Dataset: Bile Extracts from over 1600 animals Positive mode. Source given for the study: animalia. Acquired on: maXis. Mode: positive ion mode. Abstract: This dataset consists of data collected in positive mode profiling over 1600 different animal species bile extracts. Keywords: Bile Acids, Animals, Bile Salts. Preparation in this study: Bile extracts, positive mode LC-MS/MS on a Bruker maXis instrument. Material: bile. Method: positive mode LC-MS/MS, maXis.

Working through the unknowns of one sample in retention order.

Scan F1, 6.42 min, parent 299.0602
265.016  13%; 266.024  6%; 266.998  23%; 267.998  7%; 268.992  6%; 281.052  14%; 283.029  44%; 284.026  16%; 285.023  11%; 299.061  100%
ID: Losses from the precursor: H2O to 281.052. No formula scored well. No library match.

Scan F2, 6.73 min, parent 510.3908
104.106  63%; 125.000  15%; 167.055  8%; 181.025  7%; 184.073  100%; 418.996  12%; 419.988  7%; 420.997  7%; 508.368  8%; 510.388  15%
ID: Probably LPC O-18:0, C26H56NO6P, as [M+H]+.
Peak assignments: 104.106: C5H14NO+; 125.000: C2H6O4P+; 181.025: C5H10O5P+; 184.073: C5H15NO4P+; 510.388: C26H57NO6P+ (precursor)

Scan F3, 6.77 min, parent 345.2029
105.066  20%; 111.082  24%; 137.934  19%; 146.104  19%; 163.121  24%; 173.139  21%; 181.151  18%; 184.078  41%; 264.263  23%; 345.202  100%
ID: Composition C19H30NaO4+; not identified further. This ion alone may not settle the call.

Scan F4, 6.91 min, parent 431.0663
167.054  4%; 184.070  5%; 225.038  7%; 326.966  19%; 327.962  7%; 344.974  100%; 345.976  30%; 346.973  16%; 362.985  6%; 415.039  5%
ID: Reads as inorganic or metal-containing ion.

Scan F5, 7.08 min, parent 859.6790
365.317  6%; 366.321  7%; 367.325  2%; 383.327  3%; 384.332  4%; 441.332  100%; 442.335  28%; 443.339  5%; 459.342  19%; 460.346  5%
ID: Tentative composition C54H92NaO6+. Class: Steroids and steroid derivatives.

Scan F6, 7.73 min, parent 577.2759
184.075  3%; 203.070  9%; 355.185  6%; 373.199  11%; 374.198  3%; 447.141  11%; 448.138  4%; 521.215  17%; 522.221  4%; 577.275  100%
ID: Ion C32H42NaO8+, likely [M+Na]+ of C32H42O8; structure open. This scan alone may not settle the call.
Peak assignments: 203.070: C12H11O3+; 355.185: C20H28NaO4+; 447.141: C24H24NaO7+ (loss of C8H18O); 521.215: C28H34NaO8+ (loss of C4H8); 577.275: C32H42NaO8+ (precursor)

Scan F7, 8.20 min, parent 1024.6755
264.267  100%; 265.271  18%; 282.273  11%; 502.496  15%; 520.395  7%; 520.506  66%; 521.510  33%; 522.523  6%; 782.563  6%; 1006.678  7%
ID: Tentatively iGb3Cer d18:1/16:0, CCCCCCCCCCCCCC=CC(O)C(COC1OC(CO)C(OC2OC(CO)C(O)C(OC3OC(CO)C(O)C(O)C3O)C2O)C(O)C1O)NC(=O)CCCCCCCCCCCCCCC or a related isomer (C52H97NO18, [M+H]+). Some main peaks are unassigned, so the spectrum may be mixed.

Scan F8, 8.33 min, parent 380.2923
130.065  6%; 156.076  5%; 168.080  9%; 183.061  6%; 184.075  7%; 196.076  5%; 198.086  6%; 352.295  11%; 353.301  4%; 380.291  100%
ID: Losses from the precursor: CO to 352.295. Small ions: 130.065 C9H8N+. Often a marker: 130.065 (indole methylene); isomers are possible. Tentative formulas, best first: C19H43NO4P+ (56% of fragment height). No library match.

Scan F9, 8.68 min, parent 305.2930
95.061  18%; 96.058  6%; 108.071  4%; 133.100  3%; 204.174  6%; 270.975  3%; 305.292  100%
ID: Ion C20H37N2+, likely [M+H]+ of C20H36N2; structure open. This scan alone may not settle the call.
Candidates for C20H36N2 [M+H]+, with the chance of each: 2-hexadecylpyrazine, CCCCCCCCCCCCCCCCc1cnccn1: 0.37; 2-heptadec-1-enyl-1H-imidazole, CCCCCCCCCCCCCCCC=Cc1ncc[nH]1: 0.09; 2-hexadecylpyrimidine, CCCCCCCCCCCCCCCCc1ncccn1: 0.04; 4-hexadecylpyrimidine, CCCCCCCCCCCCCCCCc1ccncn1: 0.04; other: 0.46
Peak assignments: 95.061: C5H7N2+; 133.100: C10H13+ (loss of C10H24N2); 204.174: C14H22N+ (loss of C6H15N); 305.292: C20H37N2+ (precursor)

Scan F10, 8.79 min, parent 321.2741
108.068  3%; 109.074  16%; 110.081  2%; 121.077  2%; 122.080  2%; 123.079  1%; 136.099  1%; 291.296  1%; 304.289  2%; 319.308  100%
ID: Tentative composition C19H38NaO2+. This ion alone may not settle the call. Some main peaks are unassigned, so the spectrum may be mixed.

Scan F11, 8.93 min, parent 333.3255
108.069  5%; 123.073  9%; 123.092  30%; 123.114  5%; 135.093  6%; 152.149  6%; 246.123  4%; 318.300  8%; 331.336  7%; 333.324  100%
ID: Composition C22H41N2+; not identified further. This scan alone may not settle the call.
Peak assignments: 123.092: C7H11N2+; 333.324: C22H41N2+ (precursor)

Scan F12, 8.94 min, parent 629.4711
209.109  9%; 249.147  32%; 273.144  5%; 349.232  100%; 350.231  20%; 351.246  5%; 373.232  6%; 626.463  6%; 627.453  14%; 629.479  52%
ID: Tentative composition C37H66NaO6+.
Peak assignments: 273.144: C15H22NaO3+; 349.232: C19H34NaO4+; 351.246: C19H36NaO4+; 373.232: C21H34NaO4+; 629.479: C37H66NaO6+ (precursor)

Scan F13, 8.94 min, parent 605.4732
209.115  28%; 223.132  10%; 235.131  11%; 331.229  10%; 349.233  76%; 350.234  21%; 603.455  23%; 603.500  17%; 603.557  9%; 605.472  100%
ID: Tentative composition C37H65O6+. This scan alone may not settle the call.
Peak assignments: 209.115: C12H17O3+; 223.132: C13H19O3+; 235.131: C14H19O3+; 331.229: C21H31O3+; 349.233: C21H33O4+; 605.472: C37H65O6+ (precursor)

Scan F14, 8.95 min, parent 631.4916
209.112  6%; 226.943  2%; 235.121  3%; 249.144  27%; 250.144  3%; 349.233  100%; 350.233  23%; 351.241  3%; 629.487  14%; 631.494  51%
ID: Tentative composition C37H68NaO6+. This scan alone may not settle the call.
Peak assignments: 249.144: C13H22NaO3+; 631.494: C37H68NaO6+ (precursor)

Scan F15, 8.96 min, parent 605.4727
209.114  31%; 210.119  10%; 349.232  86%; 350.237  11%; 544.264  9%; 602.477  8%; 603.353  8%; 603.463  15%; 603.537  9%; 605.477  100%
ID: Tentative composition C37H65O6+. This scan alone may not settle the call. Some main peaks are unassigned, so the spectrum may be mixed.

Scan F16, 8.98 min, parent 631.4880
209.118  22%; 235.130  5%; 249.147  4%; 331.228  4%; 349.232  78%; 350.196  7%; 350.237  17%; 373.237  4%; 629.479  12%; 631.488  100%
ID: Ion C37H68NaO6+, likely [M+Na]+ of C37H68O6; structure open.
Peak assignments: 209.118: C12H17O3+; 331.228: C21H31O3+; 349.232: C19H34NaO4+; 373.237: C21H34NaO4+; 631.488: C37H68NaO6+ (precursor)

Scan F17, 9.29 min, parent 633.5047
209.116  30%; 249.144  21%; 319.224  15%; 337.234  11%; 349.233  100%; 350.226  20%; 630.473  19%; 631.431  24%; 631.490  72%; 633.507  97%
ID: Tentative composition C39H69O6+. This scan alone may not settle the call.

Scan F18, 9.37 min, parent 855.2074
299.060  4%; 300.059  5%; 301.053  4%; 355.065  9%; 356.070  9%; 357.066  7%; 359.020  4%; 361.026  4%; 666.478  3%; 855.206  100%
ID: Tentative composition C42H40NaO18+. This scan alone may not settle the call.

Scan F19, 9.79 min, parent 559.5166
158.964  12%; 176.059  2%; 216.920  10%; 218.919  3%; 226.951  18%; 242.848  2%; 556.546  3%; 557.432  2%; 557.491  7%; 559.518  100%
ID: Reads as inorganic or metal-containing ion.

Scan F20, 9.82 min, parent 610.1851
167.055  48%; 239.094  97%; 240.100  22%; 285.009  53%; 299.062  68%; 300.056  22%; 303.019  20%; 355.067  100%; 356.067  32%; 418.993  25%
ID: Reads as siloxane background ion.

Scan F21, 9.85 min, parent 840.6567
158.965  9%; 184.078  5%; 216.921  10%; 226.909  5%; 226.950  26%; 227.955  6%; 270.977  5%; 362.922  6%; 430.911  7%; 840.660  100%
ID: Tentative composition C48H90NO10+. This scan alone may not settle the call.

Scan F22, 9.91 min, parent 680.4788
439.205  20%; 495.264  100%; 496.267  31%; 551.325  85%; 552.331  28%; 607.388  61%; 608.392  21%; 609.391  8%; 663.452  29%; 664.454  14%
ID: Likely Tris(2,4-di-tert-butylphenyl)phosphate, CC(C)(C)c1ccc(OP(=O)(Oc2ccc(C(C)(C)C)cc2C(C)(C)C)Oc2ccc(C(C)(C)C)cc2C(C)(C)C)c(C(C)(C)C)c1 (C42H63O4P, [M+NH4]+). Class: Organic phosphoric acids and derivatives.
Candidates for C42H63O4P [M+NH4]+, with the chance of each: Tris(2,4-di-tert-butylphenyl)phosphate, CC(C)(C)c1ccc(OP(=O)(Oc2ccc(C(C)(C)C)cc2C(C)(C)C)Oc2ccc(C(C)(C)C)cc2C(C)(C)C)c(C(C)(C)C)c1: 0.79; other: 0.21
Peak assignments: 439.205: C26H32O4P+; 495.264: C30H40O4P+ (loss of C12H27N); 551.325: C34H48O4P+ (loss of C8H19N); 607.388: C38H56O4P+ (loss of C4H11N); 663.452: C42H64O4P+ (loss of NH3)

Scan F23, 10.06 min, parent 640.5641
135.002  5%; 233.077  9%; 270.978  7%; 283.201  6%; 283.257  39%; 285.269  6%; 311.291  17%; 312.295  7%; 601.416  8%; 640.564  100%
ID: Tentative composition C40H75NNaO3+. This ion alone may not settle the call.

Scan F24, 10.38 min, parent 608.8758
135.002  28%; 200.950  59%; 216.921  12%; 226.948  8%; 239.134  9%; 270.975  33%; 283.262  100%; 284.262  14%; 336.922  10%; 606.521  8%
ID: Reads as inorganic or metal-containing ion. This scan alone may not settle the call.

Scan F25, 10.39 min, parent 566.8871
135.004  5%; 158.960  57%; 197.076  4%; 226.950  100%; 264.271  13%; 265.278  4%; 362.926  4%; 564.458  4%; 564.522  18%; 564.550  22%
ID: Probably not a sample metabolite as such: salt cluster ion, C8O8F12Na5+.

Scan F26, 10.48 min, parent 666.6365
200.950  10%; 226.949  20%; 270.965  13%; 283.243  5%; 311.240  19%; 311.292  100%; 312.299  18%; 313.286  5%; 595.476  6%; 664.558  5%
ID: Tentative composition C42H84NO4+. This scan alone may not settle the call.
Peak assignments: 283.243: C21H31+; 311.292: C20H39O2+; 313.286: C23H37+

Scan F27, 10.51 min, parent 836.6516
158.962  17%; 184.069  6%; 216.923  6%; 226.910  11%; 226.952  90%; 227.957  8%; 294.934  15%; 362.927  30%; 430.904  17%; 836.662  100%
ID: Tentative composition C49H91NO7P+. This scan alone may not settle the call. Some main peaks are unassigned, so the spectrum may be mixed.

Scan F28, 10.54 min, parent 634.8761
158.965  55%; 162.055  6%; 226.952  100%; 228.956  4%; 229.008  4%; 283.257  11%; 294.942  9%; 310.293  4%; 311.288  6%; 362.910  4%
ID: Reads as inorganic or metal-containing ion.

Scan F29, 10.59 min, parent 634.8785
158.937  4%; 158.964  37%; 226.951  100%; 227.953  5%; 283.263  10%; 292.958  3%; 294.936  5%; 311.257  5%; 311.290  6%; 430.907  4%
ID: Reads as inorganic or metal-containing ion.

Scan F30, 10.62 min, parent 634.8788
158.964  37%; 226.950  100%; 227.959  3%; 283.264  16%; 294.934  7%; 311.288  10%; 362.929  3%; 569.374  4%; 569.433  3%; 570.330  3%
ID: Reads as inorganic or metal-containing ion.

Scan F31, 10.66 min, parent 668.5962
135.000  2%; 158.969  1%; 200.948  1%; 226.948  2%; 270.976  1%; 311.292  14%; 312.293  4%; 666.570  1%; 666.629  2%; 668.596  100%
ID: Tentative composition C44H78NO3+. This scan alone may not settle the call.
Peak assignments: 311.292: C20H39O2+; 668.596: C44H78NO3+ (precursor)

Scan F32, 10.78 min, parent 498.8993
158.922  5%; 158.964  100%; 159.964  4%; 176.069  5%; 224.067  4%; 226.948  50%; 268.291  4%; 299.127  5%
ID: Reads as inorganic or metal-containing ion.

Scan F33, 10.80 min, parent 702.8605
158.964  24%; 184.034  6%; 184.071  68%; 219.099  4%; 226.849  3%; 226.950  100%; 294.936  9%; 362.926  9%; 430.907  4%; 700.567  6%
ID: Probably not a sample metabolite as such: salt cluster ion, C7H14O21P2Na9+. This scan alone may not settle the call.

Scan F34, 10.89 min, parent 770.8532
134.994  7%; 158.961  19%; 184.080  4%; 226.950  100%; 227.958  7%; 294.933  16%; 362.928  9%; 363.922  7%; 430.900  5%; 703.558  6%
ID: Probably not a sample metabolite as such: salt cluster ion, C11H7O18F6Na10+.
